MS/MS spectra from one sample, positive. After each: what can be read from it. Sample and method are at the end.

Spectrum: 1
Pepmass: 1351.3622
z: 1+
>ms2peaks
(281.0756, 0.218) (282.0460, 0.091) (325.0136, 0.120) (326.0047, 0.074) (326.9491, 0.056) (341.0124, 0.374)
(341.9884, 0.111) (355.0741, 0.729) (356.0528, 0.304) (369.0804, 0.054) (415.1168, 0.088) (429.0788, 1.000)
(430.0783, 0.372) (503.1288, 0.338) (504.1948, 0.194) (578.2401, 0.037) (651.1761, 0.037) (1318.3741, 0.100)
Reads as siloxane background ion. A better scan would help confirm this. (p = 0.93). Retention 69.9 min.

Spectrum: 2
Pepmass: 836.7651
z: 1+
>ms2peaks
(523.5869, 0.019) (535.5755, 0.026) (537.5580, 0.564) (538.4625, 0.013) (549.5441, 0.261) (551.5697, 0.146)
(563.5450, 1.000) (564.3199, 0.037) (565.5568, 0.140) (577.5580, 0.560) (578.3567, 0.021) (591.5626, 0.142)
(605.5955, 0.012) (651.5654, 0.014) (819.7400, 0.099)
Ion formula C52H102NO6+; adduct and structure open. A better scan would help confirm this. Retention 70.1 min.

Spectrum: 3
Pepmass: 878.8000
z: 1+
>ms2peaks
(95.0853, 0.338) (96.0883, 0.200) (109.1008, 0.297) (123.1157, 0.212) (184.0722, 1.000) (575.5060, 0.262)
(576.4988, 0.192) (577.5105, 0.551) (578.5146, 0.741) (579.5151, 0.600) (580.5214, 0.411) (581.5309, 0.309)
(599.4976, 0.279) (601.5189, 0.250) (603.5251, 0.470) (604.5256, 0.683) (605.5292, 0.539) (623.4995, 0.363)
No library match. No formula scored well. By mass alone: 123.1157 C9H15+, 109.1008 C8H13+, 95.0853 C7H11+. Retention 70.2 min.

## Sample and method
Species: Mus musculus
Instrument: LTQ Orbitrap Velos
Preparation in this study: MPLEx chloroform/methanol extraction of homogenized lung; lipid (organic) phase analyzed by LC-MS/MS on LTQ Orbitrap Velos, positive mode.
Sample metadata: time: 4 days; material: lung; method: lipidomics LC-MS/MS positive mode, LTQ Orbitrap Velos
Dataset: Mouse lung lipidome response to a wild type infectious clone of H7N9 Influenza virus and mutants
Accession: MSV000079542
